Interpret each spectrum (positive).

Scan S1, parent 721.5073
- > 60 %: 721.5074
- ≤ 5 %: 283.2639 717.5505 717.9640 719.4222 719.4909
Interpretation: Tentative composition C36H74NaO12+. This ion alone may not settle the call. Observed at 6.9 min.

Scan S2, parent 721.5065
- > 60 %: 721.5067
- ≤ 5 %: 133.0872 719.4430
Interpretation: Tentative composition C36H74NaO12+. This ion alone may not settle the call. Observed at 6.9 min.

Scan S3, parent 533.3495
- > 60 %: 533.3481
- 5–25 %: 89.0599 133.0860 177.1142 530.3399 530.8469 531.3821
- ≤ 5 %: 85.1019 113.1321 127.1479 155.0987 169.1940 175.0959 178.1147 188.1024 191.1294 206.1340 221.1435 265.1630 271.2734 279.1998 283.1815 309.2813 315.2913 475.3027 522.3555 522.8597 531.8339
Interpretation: Fragments with one fitting formula: 133.0860 C6H13O3+, 127.1479 C9H19+, 113.1321 C8H17+, 89.0599 C4H9O2+, 85.1019 C6H13+. Observed at 6.9 min.

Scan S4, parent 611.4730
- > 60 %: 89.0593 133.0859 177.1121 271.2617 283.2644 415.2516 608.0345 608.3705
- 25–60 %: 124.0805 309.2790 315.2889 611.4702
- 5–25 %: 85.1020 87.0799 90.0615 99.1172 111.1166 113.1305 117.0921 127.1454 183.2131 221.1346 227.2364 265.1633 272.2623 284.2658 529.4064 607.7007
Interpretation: Tentative composition C32H67O10+. A better scan would help confirm this. Observed at 7.0 min.

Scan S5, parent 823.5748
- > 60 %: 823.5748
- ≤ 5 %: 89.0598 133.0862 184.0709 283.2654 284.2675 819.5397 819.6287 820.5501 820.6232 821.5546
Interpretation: Fragments with one fitting formula: 133.0862 C6H13O3+, 89.0598 C4H9O2+. Observed at 7.0 min.

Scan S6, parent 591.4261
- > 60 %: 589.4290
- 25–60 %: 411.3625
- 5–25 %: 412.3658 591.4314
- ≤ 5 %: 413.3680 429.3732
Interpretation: C35H59O7+; most likely C35H58O7 as [M+H]+. No structure assigned. Much of the strong signal is not assigned to this ion. Observed at 7.0 min.

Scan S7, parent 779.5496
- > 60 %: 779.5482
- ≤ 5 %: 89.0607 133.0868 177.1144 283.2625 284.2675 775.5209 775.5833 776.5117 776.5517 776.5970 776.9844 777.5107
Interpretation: Tentative composition C39H80NaO13+. This ion alone may not settle the call. Observed at 7.1 min.

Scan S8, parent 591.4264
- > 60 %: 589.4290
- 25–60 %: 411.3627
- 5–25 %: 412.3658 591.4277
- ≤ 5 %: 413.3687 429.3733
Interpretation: C35H59O7+; most likely C35H58O7 as [M+H]+. No structure assigned. Much of the strong signal is not assigned to this ion. Observed at 7.1 min.
